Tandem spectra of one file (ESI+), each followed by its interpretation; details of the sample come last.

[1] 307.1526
(307.1514,100%) <C15H24NaO5+ (precursor)>
(99.0445,8%) <C5H7O2+>
(102.0918,6%)
(193.1384,5%)
(109.0651,5%) <C7H9O+>
(123.0805,4%) <C8H11O+>
(149.0960,4%) <C10H13O+>
(123.1169,4%) <C9H15+>
(125.0962,4%) <C8H13O+>
(205.1221,3%) <C13H17O2+>
(81.0705,3%) <C6H9+>
(107.0858,3%) <C8H11+>
(95.0496,3%) <C6H7O+>
(163.1139,3%)
(95.0859,3%) <C7H11+>
(289.1467,3%)
(135.0804,3%) <C9H11O+>
(230.1387,3%)
(93.0703,3%) <C7H9+>
(127.0755,3%) <C7H11O2+>
(133.1012,2%)
(97.0652,2%) <C6H9O+>
(109.1015,2%) <C8H13+>
(145.1030,2%)
(119.0857,2%) <C9H11+>
(85.0654,2%) <C5H9O+>
(165.0908,2%) <C10H13O2+>
(121.1012,2%) <C9H13+>
(202.1075,2%)
(151.0755,2%) <C9H11O2+>
(153.0908,2%) <C9H13O2+>
(161.0959,2%) <C11H13O+>
(121.0651,2%) <C8H9O+>
(137.0962,2%) <C9H13O+>
(99.0820,2%)
(291.2001,2%)
Best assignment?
C15H24NaO5+; most likely C15H24O5 as [M+Na]+. No structure assigned. A better scan would help confirm this. RT 163 s.

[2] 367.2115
(367.2097,100%) <C18H32NaO6+ (precursor)>
(99.0445,11%) <C5H7O2+>
(349.2038,10%)
(125.0962,7%) <C8H13O+>
(123.0806,6%) <C8H11O+>
(109.0651,6%) <C7H9O+>
(309.1672,5%) <C15H26NaO5+ (C3H6O lost)>
(165.0911,5%) <C10H13O2+>
(149.0960,5%) <C10H13O+>
(95.0496,5%) <C6H7O+>
(93.0703,5%) <C7H9+>
(183.1016,5%) <C10H15O3+>
(107.0858,5%) <C8H11+>
(135.0803,5%) <C9H11O+>
(111.0808,5%) <C7H11O+>
(223.1321,4%)
(333.2114,4%)
(95.0859,4%) <C7H11+>
(153.0908,4%) <C9H13O2+>
(137.0959,4%) <C9H13O+>
(167.1066,4%) <C10H15O2+>
(97.0652,4%) <C6H9O+>
(315.0913,4%)
(189.1273,4%) <C13H17O+>
(121.0398,4%)
(139.0754,4%) <C8H11O2+>
(209.1168,3%) <C12H17O3+>
(127.0755,3%) <C7H11O2+>
(145.1030,3%)
(81.0704,3%) <C6H9+>
(101.0601,3%) <C5H9O2+>
(251.1259,3%) <C12H20NaO4+>
(133.1011,3%)
(125.0600,3%) <C7H9O2+>
(85.0653,3%) <C5H9O+>
(119.0858,3%) <C9H11+>
Identity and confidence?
Tentative composition C18H32NaO6+. RT 167 s.

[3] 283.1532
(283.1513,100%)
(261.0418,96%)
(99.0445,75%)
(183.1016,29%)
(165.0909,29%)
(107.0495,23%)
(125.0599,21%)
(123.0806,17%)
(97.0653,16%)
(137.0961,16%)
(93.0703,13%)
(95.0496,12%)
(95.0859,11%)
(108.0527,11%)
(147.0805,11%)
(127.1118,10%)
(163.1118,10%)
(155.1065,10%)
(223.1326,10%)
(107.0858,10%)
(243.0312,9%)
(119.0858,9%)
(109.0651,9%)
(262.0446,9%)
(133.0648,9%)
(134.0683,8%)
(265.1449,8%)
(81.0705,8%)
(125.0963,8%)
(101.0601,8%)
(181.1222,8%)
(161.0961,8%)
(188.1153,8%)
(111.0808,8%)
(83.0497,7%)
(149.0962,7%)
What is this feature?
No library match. No formula scored well. Mass differences fit C2H4O2 to 223.1326, C6H10O4 to 137.0961. Fragments with one fitting formula: 163.1118 C11H15O+, 155.1065 C9H15O2+, 149.0962 C10H13O+, 137.0961 C9H13O+, 127.1118 C8H15O+, 125.0963 C8H13O+, 125.0599 C7H9O2+, 123.0806 C8H11O+, 119.0858 C9H11+, 111.0808 C7H11O+, 109.0651 C7H9O+, 107.0858 C8H11+, 107.0495 C7H7O+, 101.0601 C5H9O2+, 99.0445 C5H7O2+, 97.0653 C6H9O+, 95.0859 C7H11+, 95.0496 C6H7O+, 93.0703 C7H9+, 83.0497 C5H7O+, 81.0705 C6H9+. RT 169 s.

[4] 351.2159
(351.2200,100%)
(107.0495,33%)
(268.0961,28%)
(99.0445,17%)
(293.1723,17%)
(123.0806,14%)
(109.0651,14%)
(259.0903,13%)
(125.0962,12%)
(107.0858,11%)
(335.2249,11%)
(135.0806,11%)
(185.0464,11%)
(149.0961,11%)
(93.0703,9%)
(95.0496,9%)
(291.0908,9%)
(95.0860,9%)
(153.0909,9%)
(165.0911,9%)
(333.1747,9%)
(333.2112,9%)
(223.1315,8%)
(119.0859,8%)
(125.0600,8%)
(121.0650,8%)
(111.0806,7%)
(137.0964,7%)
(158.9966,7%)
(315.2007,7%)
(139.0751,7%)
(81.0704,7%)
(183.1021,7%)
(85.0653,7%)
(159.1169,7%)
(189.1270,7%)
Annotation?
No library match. No formula scored well. Fragments with one fitting formula: 159.1169 C12H15+, 149.0961 C10H13O+, 137.0964 C9H13O+, 135.0806 C9H11O+, 125.0962 C8H13O+, 125.0600 C7H9O2+, 123.0806 C8H11O+, 121.0650 C8H9O+, 119.0859 C9H11+, 111.0806 C7H11O+, 109.0651 C7H9O+, 107.0858 C8H11+, 107.0495 C7H7O+, 99.0445 C5H7O2+, 95.0860 C7H11+, 95.0496 C6H7O+, 93.0703 C7H9+, 85.0653 C5H9O+, 81.0704 C6H9+. RT 170 s.

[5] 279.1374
(279.1373,100%) <C19H19O2+ (precursor)>
(225.0908,54%) <C15H13O2+ (C4H6 lost)>
(237.0909,41%) <C16H13O2+ (C3H6 lost)>
(211.0752,37%) <C14H11O2+ (C5H8 lost)>
(223.0753,22%) <C15H11O2+ (C4H8 lost)>
(199.0753,16%) <C13H11O2+ (C6H8 lost)>
(261.1273,15%) <C19H17O+ (H2O lost)>
(107.0494,13%) <C7H7O+>
(251.1061,12%) <C17H15O2+ (C2H4 lost)>
(131.0492,11%) <C9H7O+>
(238.0953,11%)
(81.0705,10%) <C6H9+>
(226.0942,10%)
(132.0573,9%) <C9H8O+•>
(109.0652,8%) <C7H9O+>
(135.0804,7%) <C9H11O+>
(212.0786,7%)
(133.0651,6%) <C9H9O+>
(107.0858,6%) <C8H11+>
(95.0496,6%) <C6H7O+>
(95.0860,6%) <C7H11+>
(93.0703,6%) <C7H9+>
(117.0701,5%) <C9H9+>
(197.0598,5%) <C13H9O2+ (C6H10 lost)>
(105.0703,5%) <C8H9+>
(109.1015,5%) <C8H13+>
(267.0884,5%)
(123.0806,5%) <C8H11O+>
(149.0233,5%)
(233.0969,5%) <C17H13O+ (C2H6O lost)>
(224.0789,5%)
(99.0444,4%) <C5H7O2+>
(121.1013,4%) <C9H13+>
(79.0549,4%) <C6H7+>
(125.0962,4%) <C8H13O+>
(121.0648,4%) <C8H9O+>
Annotation?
C19H19O2+; most likely C19H18O2 as [M+H]+. No structure assigned. RT 180 s.
Structure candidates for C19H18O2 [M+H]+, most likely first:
- Oc1ccc2cc1-c1cc(ccc1O)CCC=CC=CC2, p=0.21
- Oc1ccc2cc1Oc1ccc(cc1)CCC=CC=CC2, p=0.08
- other, p=0.71

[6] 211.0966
(149.0597,100%) <C9H9O2+ (piece *CCOC(=O)c1ccccc1)>
(105.0338,60%) <C7H5O+ benzoyl>
(150.0630,13%)
(95.0496,6%) <C6H7O+>
(153.0908,6%) <C9H13O2+ (C2H2O2 lost)>
(106.0371,5%)
(107.0858,5%) <C8H11+>
Identity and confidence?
Likely 2-(2-Hydroxyethoxy)ethyl benzoate, O=C(OCCOCCO)c1ccccc1 (C11H14O4, [M+H]+). Likely class: Benzene and substituted derivatives. RT 182 s.
Structure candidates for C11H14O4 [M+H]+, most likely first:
- 2-(2-Hydroxyethoxy)ethyl benzoate, O=C(OCCOCCO)c1ccccc1, p=0.74
- other, p=0.26

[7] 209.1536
(149.0597,100%)
(105.0338,51%) <C7H5O+>
(99.0444,18%) <C5H7O2+>
(153.0909,16%) <C9H13O2+ (C4H8 lost)>
(133.1012,14%)
(109.0651,13%) <C7H9O+>
(191.1066,12%)
(93.0703,11%) <C7H9+>
(95.0496,10%) <C6H7O+>
(163.1116,10%) <C11H15O+ (C2H6O lost)>
(145.1012,10%) <C11H13+ (C2H8O2 lost)>
(107.0858,10%) <C8H11+>
(151.1117,10%) <C10H15O+ (C3H6O lost)>
(109.1015,9%) <C8H13+>
(119.0857,8%) <C9H11+ (C4H10O2 lost)>
(99.0808,7%) <C6H11O+>
(123.0806,7%) <C8H11O+ (C5H10O lost)>
(105.0702,7%) <C8H9+>
(111.0807,6%) <C7H11O+ (C6H10O lost)>
(83.0497,6%) <C5H7O+>
(121.1013,6%) <C9H13+ (C4H8O2 lost)>
(121.0649,6%) <C8H9O+ (C5H12O lost)>
(135.0804,5%) <C9H11O+ (C4H10O lost)>
(173.1324,5%) <C13H17+ (2 H2O lost)>
(147.1168,5%) <C11H15+ (C2H6O2 lost)>
(209.1534,5%) <C13H21O2+ (precursor)>
(81.0704,5%) <C6H9+>
(191.1428,5%) <C13H19O+ (H2O lost)>
(111.0442,4%) <C6H7O2+ (C7H14 lost)>
(131.0856,4%) <C10H11+ (C3H10O2 lost)>
(135.1168,4%) <C10H15+ (C3H6O2 lost)>
(95.0860,4%) <C7H11+>
Which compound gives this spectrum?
C13H21O2+; most likely C13H20O2 as [M+H]+. No structure assigned. RT 183 s.

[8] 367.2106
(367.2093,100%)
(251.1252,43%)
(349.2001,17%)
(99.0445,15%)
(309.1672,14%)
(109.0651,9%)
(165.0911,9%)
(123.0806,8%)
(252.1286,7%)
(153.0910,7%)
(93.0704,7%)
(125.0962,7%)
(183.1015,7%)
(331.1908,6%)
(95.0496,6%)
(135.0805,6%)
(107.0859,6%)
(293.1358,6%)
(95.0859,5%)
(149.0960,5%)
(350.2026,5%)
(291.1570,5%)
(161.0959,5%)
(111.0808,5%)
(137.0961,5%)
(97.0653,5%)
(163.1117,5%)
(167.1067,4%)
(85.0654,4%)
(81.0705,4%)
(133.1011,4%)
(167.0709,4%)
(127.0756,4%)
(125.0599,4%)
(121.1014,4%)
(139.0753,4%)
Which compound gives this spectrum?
Likely magnesium adduct ion: MgC16H36O5Cl+. RT 183 s.

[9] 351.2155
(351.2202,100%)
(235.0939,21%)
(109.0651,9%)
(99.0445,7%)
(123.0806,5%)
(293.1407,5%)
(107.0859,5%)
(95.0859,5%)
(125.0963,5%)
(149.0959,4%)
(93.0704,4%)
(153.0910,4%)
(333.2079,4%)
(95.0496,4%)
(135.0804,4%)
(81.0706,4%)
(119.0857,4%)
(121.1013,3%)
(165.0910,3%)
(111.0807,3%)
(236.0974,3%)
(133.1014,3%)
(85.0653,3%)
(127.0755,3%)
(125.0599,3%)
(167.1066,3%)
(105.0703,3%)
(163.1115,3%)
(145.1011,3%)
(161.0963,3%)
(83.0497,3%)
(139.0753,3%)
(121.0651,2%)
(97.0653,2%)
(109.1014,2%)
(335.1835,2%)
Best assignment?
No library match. No formula scored well. Fragments with one fitting formula: 149.0959 C10H13O+, 145.1011 C11H13+, 135.0804 C9H11O+, 127.0755 C7H11O2+, 125.0963 C8H13O+, 125.0599 C7H9O2+, 123.0806 C8H11O+, 121.1013 C9H13+, 121.0651 C8H9O+, 119.0857 C9H11+, 111.0807 C7H11O+, 109.1014 C8H13+, 109.0651 C7H9O+, 107.0859 C8H11+, 105.0703 C8H9+, 99.0445 C5H7O2+, 97.0653 C6H9O+, 95.0859 C7H11+, 95.0496 C6H7O+, 93.0704 C7H9+, 85.0653 C5H9O+, 83.0497 C5H7O+, 81.0706 C6H9+. RT 185 s.

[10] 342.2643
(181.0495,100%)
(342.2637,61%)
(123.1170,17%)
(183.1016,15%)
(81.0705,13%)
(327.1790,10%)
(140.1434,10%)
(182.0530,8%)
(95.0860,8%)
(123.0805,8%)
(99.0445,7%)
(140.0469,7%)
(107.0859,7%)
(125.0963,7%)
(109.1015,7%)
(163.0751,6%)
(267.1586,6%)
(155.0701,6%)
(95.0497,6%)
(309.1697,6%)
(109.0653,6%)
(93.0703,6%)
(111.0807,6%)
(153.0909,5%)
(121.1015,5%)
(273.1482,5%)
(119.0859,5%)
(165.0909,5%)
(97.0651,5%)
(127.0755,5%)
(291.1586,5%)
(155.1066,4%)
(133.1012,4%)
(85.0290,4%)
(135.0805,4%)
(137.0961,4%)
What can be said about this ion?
Tentative composition C19H36NO4+. A better scan would help confirm this. RT 207 s.

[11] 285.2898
(240.2319,100%) <C15H30NO+ (C2H7N lost)>
(285.2897,61%) <C17H37N2O+ (precursor)>
(241.2353,21%)
Which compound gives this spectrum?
[M+H]+ of C17H36N2O; probably N-[3-(Dimethylamino)propyl]dodecanamide, CCCCCCCCCCCC(=O)NCCCN(C)C or a near isomer. Likely class: Fatty Acyls. RT 270 s.
Structure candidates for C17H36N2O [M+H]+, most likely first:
- N-[3-(Dimethylamino)propyl]dodecanamide, CCCCCCCCCCCC(=O)NCCCN(C)C, p=0.90
- other, p=0.10

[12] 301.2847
(240.2319,100%) <C15H30NO+ (C2H7NO lost)>
(241.2352,21%)
(301.2845,11%) <C17H37N2O2+ (precursor)>
Identity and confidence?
[M+H]+ of C17H36N2O2; probably lauramidopropyl dimethylamine oxide, CCCCCCCCCCCC(=O)NCCC[N+](C)(C)[O-] or a near isomer. Likely class: Fatty Acyls. RT 270 s.
Structure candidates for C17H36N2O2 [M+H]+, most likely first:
- lauramidopropyl dimethylamine oxide, CCCCCCCCCCCC(=O)NCCC[N+](C)(C)[O-], p=0.76
- other, p=0.24

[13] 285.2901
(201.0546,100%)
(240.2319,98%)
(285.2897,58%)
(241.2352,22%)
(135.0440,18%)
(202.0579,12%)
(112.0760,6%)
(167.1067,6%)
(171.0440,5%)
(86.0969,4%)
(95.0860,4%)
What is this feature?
The ion is C17H37N2O+. RT 281 s.

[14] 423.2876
(240.2320,100%) <C15H30NO+>
(241.2353,20%)
What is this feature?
Tentatively CCCCCCCCCCCC(=O)NCCC[N+](C)(C)CC(O)CS(=O)(=O)[O-] or a related isomer (C20H42N2O5S, [M+H]+). A better scan would help confirm this. RT 285 s.
Structure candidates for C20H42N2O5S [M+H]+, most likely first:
- CCCCCCCCCCCC(=O)NCCC[N+](C)(C)CC(O)CS(=O)(=O)[O-], p=0.62
- other, p=0.38

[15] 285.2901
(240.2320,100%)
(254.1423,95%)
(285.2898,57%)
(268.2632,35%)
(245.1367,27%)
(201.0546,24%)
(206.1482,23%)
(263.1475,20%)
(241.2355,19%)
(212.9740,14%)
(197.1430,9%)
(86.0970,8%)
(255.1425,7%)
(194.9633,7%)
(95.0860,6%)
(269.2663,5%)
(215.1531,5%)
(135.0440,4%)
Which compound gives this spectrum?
C17H37N2O+; most likely C17H36N2O as [M+H]+. No structure assigned. Much of the strong signal is not assigned to this ion. RT 289 s.

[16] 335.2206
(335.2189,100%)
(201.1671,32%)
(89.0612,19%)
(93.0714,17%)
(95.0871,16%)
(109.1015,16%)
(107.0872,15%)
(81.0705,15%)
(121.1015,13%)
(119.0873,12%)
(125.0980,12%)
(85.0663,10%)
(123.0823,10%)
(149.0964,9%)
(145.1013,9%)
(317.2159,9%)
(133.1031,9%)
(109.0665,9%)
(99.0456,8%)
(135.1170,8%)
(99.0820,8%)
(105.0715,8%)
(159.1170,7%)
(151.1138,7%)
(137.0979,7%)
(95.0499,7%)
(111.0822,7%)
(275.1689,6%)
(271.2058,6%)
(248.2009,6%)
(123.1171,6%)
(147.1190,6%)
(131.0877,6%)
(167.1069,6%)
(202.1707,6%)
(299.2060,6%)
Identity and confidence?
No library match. No formula scored well. Mass differences fit CH2O2 + H2O to 271.2058. Fragments with one fitting formula: 159.1170 C12H15+, 149.0964 C10H13O+, 145.1013 C11H13+, 135.1170 C10H15+, 123.1171 C9H15+, 121.1015 C9H13+, 109.1015 C8H13+, 95.0499 C6H7O+, 81.0705 C6H9+. RT 289 s.

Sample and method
Listed for the study as a whole: Homo sapiens, environmental samples
Mass spectrometer: Orbitrap (Q-Exactive)
Preparation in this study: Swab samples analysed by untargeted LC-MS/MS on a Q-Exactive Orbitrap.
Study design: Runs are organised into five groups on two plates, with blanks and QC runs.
Material: swab
